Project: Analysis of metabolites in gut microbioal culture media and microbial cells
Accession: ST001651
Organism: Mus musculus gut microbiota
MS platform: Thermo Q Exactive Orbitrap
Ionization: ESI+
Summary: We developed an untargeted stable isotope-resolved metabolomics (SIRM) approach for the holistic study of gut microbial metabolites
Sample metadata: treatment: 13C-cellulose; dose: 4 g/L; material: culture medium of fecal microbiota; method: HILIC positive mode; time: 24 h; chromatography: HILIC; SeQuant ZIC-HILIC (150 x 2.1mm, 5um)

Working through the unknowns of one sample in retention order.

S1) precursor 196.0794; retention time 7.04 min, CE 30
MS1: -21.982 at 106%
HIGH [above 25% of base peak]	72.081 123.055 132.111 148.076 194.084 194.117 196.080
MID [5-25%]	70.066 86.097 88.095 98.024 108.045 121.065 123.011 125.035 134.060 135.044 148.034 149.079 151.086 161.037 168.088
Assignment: Composition C9H11N2O3+; not identified further. What was isolated is the M+1 isotope of that ion.

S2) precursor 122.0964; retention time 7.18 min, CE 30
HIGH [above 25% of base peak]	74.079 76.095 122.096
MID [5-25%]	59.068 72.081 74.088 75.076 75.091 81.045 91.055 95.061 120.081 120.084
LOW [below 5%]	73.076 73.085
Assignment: Ion formula probably C8H12N+. The spectrum may be mixed.

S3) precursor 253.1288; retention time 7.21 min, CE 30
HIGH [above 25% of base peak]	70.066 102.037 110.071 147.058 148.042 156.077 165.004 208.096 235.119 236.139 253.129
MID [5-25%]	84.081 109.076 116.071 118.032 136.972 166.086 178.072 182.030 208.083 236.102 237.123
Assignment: Ion formula probably C11H17N4O3+. This spectrum alone may not be enough to confirm it. The spectrum may be mixed.

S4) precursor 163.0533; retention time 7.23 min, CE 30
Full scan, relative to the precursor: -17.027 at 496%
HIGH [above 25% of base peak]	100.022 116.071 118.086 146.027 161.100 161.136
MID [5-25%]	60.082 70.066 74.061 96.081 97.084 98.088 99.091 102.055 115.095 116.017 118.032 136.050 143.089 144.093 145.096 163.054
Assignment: Likely formula C5H10N2O2S ([M+H]+, ion C5H11N2O2S+). (p = 0.81).
Peaks:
  m/z 60.082 C3H10N+ (C2HNO2S lost)
  m/z 70.066 C4H8N+ (CH3NO2S lost)
  m/z 74.061 C3H8NO+ (C2H3NOS lost)
  m/z 99.091 C5H11N2+ (O2S lost)
  m/z 100.022 C4H6NS+ (CH5NO2 lost)
  m/z 102.055 C4H8NO2+ (CH3NS lost)
  m/z 116.017 C4H6NOS+ (CH5NO lost)
  m/z 116.071 C5H10NO2+ (HNS lost)
  m/z 118.032 C4H8NOS+ (CH3NO lost)
  m/z 146.027 C5H8NO2S+ (NH3 lost)
  m/z 163.054 precursor

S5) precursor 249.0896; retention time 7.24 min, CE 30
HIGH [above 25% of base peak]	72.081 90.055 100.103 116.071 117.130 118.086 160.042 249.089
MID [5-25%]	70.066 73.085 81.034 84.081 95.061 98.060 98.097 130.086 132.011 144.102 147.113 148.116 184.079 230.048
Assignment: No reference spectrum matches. No formula scored well. By mass alone: 147.113 C6H15N2O2+, 118.086 C5H12NO2+, 116.071 C5H10NO2+, 98.097 C6H12N+, 98.060 C5H8NO+, 95.061 C5H7N2+, 90.055 C3H8NO2+, 84.081 C5H10N+, 81.034 C5H5O+, 72.081 C4H10N+, 70.066 C4H8N+. Possible markers: 84.081 (lysine or pipecolate immonium), 70.066 (proline immonium). The spectrum may be mixed.

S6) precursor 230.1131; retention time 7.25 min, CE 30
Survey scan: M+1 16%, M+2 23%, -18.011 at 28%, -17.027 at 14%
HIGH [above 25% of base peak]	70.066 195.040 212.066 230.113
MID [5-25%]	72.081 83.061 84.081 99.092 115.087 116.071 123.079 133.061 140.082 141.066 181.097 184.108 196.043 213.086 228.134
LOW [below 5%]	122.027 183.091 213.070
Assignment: Likely formula C9H15N3O4 ([M+H]+, ion C9H16N3O4+). (p = 0.79).
Peaks:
  m/z 70.066 C4H8N+ (C5H8N2O4 lost)
  m/z 72.081 C4H10N+ (C5H6N2O4 lost)
  m/z 83.061 C4H7N2+ (C5H9NO4 lost)
  m/z 84.081 C5H10N+ (C4H6N2O4 lost)
  m/z 99.092 C5H11N2+ (C4H5NO4 lost)
  m/z 115.087 C5H11N2O+ (C4H5NO3 lost)
  m/z 116.071 C5H10NO2+ (C4H6N2O2 lost)
  m/z 133.061 C4H9N2O3+ (C5H7NO lost)
  m/z 140.082 C6H10N3O+ (C3H6O3 lost)
  m/z 141.066 C6H9N2O2+ (C3H7NO2 lost)
  m/z 184.108 C8H14N3O2+ (CH2O2 lost)
  m/z 213.086 C9H13N2O4+ (NH3 lost)
  m/z 230.113 precursor

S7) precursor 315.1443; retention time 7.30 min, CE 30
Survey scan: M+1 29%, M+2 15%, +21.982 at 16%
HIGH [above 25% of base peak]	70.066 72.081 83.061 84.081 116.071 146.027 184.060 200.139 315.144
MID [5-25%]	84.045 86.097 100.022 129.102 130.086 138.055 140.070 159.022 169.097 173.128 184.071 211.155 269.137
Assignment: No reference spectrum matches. Tentative formulas, best first: C16H19N4O3+ (77% of fragment height). Top candidate: [M+H]+ of C16H18N4O3. Assuming C16H19N4O3+: fragments: 184.071 C7H10N3O3+, 169.097 C8H13N2O2+, 140.070 C7H10NO2+, 138.055 C7H8NO2+, 130.086 C6H12NO2+, 129.102 C6H13N2O+, 116.071 C5H10NO2+, 86.097 C5H12N+, 84.081 C5H10N+, 84.045 C4H6NO+, 83.061 C4H7N2+, 72.081 C4H10N+, 70.066 C4H8N+.

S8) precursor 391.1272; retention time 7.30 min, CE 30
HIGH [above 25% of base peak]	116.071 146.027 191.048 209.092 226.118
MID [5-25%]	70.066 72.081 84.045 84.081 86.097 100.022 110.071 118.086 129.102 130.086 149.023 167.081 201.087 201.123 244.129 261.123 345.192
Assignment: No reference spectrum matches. No formula scored well. By mass alone: 118.086 C5H12NO2+, 116.071 C5H10NO2+, 110.071 C5H8N3+, 86.097 C5H12N+, 84.081 C5H10N+, 84.045 C4H6NO+, 72.081 C4H10N+, 70.066 C4H8N+. Possible markers: 70.066 (proline immonium). The spectrum may be mixed.

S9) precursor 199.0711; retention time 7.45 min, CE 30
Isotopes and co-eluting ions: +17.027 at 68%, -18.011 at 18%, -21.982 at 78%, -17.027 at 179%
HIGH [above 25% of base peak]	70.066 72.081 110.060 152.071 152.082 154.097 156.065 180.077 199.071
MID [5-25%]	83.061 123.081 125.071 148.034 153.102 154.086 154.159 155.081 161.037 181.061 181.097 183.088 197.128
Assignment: Ion formula probably C8H11N2O4+.

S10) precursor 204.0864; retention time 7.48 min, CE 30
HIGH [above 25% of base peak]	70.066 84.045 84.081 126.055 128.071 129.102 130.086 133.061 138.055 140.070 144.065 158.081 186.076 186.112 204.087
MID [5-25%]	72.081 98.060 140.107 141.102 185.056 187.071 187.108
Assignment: Likely formula C8H13NO5 ([M+H]+, ion C8H14NO5+). (p = 0.84) The spectrum may be mixed.
Peaks:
  m/z 70.066 C4H8N+ (C4H6O5 lost)
  m/z 72.081 C4H10N+ (C4H4O5 lost)
  m/z 84.045 C4H6NO+ (C4H8O4 lost)
  m/z 84.081 C5H10N+ (C3H4O5 lost)
  m/z 98.060 C5H8NO+ (C3H6O4 lost)
  m/z 126.055 C6H8NO2+ (C2H6O3 lost)
  m/z 128.071 C6H10NO2+ (C2H4O3 lost)
  m/z 130.086 C6H12NO2+ (C2H2O3 lost)
  m/z 138.055 C7H8NO2+ (CH6O3 lost)
  m/z 140.070 C7H10NO2+ (CH2O2 + H2O lost)
  m/z 144.065 C6H10NO3+ (C2H4O2 lost)
  m/z 158.081 C7H12NO3+ (CH2O2 lost)
  m/z 186.076 C8H12NO4+ (H2O lost)
  m/z 204.087 precursor

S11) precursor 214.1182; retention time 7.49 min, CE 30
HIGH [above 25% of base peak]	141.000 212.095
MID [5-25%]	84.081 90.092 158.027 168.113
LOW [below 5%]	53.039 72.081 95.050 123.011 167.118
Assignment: Composition C9H16N3O3+; not identified further. Another ion of the same compound would help confirm this. Much of the strong signal is not assigned to this ion. The spectrum may be mixed.

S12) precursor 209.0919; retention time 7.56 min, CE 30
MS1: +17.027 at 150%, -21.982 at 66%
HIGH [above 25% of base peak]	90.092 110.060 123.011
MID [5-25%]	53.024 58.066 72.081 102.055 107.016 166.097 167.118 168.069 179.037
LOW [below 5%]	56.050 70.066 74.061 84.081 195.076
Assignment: Likely formula C10H12N2O3 ([M+H]+, ion C10H13N2O3+).

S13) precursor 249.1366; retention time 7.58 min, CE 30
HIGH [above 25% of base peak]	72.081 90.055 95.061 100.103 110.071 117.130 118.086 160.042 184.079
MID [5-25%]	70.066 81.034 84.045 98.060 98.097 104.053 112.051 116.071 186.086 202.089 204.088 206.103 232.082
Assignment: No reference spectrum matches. No formula scored well. By mass alone: 118.086 C5H12NO2+, 116.071 C5H10NO2+, 98.097 C6H12N+, 98.060 C5H8NO+, 95.061 C5H7N2+, 90.055 C3H8NO2+, 84.045 C4H6NO+, 72.081 C4H10N+, 70.066 C4H8N+. Possible markers: 70.066 (proline immonium). The spectrum may be mixed.

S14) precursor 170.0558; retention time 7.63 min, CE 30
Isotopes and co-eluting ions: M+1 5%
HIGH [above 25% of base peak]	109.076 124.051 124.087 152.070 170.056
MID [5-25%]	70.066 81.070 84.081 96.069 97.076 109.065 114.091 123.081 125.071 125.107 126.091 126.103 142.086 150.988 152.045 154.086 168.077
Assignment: Ion formula probably C6H8N3O3+.

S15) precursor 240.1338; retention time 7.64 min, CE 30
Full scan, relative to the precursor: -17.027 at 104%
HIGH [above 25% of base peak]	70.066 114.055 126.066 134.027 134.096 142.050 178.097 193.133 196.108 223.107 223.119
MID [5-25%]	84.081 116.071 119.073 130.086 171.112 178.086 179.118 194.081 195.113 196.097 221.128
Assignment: Ion formula probably C11H18N3O3+. (p = 0.77).
Peaks:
  m/z 70.066 C4H8N+ (C7H10N2O3 lost)
  m/z 84.081 C5H10N+ (C6H8N2O3 lost)
  m/z 114.055 C5H8NO2+ (C6H10N2O lost)
  m/z 116.071 C5H10NO2+ (C6H8N2O lost)
  m/z 119.073 C8H9N+•
  m/z 126.066 C5H8N3O+ (C6H10O2 lost)
  m/z 130.086 C6H12NO2+ (C5H6N2O lost)
  m/z 134.096 C9H12N+ (C2H6N2O3 lost)
  m/z 142.050 C6H8NO3+ (C5H10N2 lost)
  m/z 171.112 C8H15N2O2+ (C3H3NO lost)
  m/z 178.086 C10H12NO2+ (CH6N2O lost)
  m/z 178.097 C9H12N3O+ (C2H6O2 lost)
  m/z 179.118 C10H15N2O+ (CH3NO2 lost)
  m/z 194.081 C10H12NO3+ (CH6N2 lost)
  m/z 195.113 C10H15N2O2+ (CH3NO lost)
  m/z 196.097 C10H14NO3+ (CH4N2 lost)
  m/z 196.108 C9H14N3O2+ (C2H4O lost)
  m/z 223.107 C11H15N2O3+ (NH3 lost)

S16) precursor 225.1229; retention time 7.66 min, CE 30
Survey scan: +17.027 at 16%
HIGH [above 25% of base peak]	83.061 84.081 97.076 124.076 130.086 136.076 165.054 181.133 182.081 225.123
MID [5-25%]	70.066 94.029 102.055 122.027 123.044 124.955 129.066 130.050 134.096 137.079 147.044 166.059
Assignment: Likely formula C11H16N2O3 ([M+H]+, ion C11H17N2O3+). (p = 0.77).
Peaks:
  m/z 70.066 C4H8N+ (C7H9NO3 lost)
  m/z 83.061 C4H7N2+ (C7H10O3 lost)
  m/z 84.081 C5H10N+ (C6H7NO3 lost)
  m/z 94.029 C5H4NO+ (C6H13NO2 lost)
  m/z 97.076 C5H9N2+ (C6H8O3 lost)
  m/z 102.055 C4H8NO2+ (C7H9NO lost)
  m/z 123.044 C7H7O2+ (C4H10N2O lost)
  m/z 124.076 C7H10NO+ (C4H7NO2 lost)
  m/z 129.066 C5H9N2O2+ (C6H8O lost)
  m/z 130.050 C5H8NO3+ (C6H9N lost)
  m/z 130.086 C6H12NO2+ (C5H5NO lost)
  m/z 134.096 C9H12N+ (C2H5NO3 lost)
  m/z 136.076 C8H10NO+ (C3H7NO2 lost)
  m/z 147.044 C9H7O2+ (C2H10N2O lost)
  m/z 165.054 C9H9O3+ (C2H8N2 lost)
  m/z 181.133 C10H17N2O+ (CO2 lost)
  m/z 182.081 C9H12NO3+ (C2H5N lost)
  m/z 225.123 precursor

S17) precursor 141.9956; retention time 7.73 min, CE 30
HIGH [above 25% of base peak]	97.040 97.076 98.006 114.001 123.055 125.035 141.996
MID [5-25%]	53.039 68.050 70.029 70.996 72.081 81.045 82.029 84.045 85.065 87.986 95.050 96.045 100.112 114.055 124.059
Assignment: Ion formula probably C5H4NO2S+. Much of the strong signal is not assigned to this ion.

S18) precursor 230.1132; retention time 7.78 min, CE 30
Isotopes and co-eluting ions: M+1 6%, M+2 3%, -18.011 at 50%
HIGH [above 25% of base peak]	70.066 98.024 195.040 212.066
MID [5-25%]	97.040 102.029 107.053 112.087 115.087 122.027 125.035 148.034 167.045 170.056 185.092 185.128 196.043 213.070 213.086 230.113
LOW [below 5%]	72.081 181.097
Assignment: Likely formula C9H15N3O4 ([M+H]+, ion C9H16N3O4+). Much of the strong signal is not assigned to this ion.

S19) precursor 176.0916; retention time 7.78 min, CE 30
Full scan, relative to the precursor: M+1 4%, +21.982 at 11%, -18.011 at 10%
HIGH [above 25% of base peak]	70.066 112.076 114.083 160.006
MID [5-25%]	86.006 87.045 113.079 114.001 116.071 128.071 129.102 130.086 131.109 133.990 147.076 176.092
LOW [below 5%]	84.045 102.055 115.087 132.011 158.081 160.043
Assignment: Likely formula C7H13NO4 ([M+H]+, ion C7H14NO4+). (p = 0.98).
Peaks:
  m/z 70.066 C4H8N+ (C3H6O4 lost)
  m/z 87.045 C4H7O2+ (C3H7NO2 lost)
  m/z 102.055 C4H8NO2+ (C3H6O2 lost)
  m/z 112.076 C6H10NO+ (CH2O2 + H2O lost)
  m/z 116.071 C5H10NO2+ (C2H4O2 lost)
  m/z 128.071 C6H10NO2+ (CH4O2 lost)
  m/z 130.086 C6H12NO2+ (CH2O2 lost)
  m/z 158.081 C7H12NO3+ (H2O lost)
  m/z 176.092 precursor

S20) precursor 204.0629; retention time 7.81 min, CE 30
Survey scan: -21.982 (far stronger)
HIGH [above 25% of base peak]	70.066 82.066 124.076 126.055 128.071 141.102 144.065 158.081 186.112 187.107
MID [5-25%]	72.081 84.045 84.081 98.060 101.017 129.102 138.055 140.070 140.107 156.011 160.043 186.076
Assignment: Composition C9H11NNaO3+; not identified further. Another ion of the same compound would help confirm this.

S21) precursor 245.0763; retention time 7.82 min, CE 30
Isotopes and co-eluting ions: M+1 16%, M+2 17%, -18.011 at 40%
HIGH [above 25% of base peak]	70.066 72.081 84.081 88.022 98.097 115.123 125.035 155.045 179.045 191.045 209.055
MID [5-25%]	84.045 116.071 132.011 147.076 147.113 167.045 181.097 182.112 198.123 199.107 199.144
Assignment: Tentatively Pseudouridine, O=c1[nH]cc(C2OC(CO)C(O)C2O)c(=O)[nH]1 or a related isomer (C9H12N2O6, [M+H]+). (p = 0.61).
Ranked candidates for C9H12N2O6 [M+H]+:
  Pseudouridine, O=c1[nH]cc(C2OC(CO)C(O)C2O)c(=O)[nH]1 (0.12)
  O=C1C=NC(C2OC(CO)C(O)C2O)C(=O)N1 (0.04)
  5-(3,4,5-trihydroxyoxan-2-yl)-1H-pyrimidine-2,4-dione, O=c1[nH]cc(C2OCC(O)C(O)C2O)c(=O)[nH]1 (0.04)
  not listed (0.80)
Peaks:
  m/z 70.066 C4H8N+ (C5H5NO6 lost)
  m/z 72.081 C4H10N+ (C5H3NO6 lost)
  m/z 84.045 C4H6NO+ (C5H7NO5 lost)
  m/z 84.081 C5H10N+ (C4H3NO6 lost)
  m/z 98.097 C6H12N+ (C3HNO6 lost)
  m/z 116.071 C5H10NO2+ (C4H3NO4 lost)
  m/z 125.035 C5H5N2O2+ (C4H8O4 lost)
  m/z 147.076 C5H11N2O3+ (C4H2O3 lost)
  m/z 155.045 C6H7N2O3+ (C3H6O3 lost)
  m/z 167.045 C7H7N2O3+ (C2H6O3 lost)
  m/z 179.045 C8H7N2O3+ (CH6O3 lost)
  m/z 191.045 C9H7N2O3+ (3 H2O lost)
  m/z 209.055 C9H9N2O4+ (2 H2O lost)

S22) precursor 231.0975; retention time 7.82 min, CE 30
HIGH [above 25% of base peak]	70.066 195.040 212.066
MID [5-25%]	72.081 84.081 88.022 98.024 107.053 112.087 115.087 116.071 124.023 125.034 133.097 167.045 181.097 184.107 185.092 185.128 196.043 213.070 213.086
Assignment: Ion formula probably C9H15N2O5+. The spectrum may be mixed.
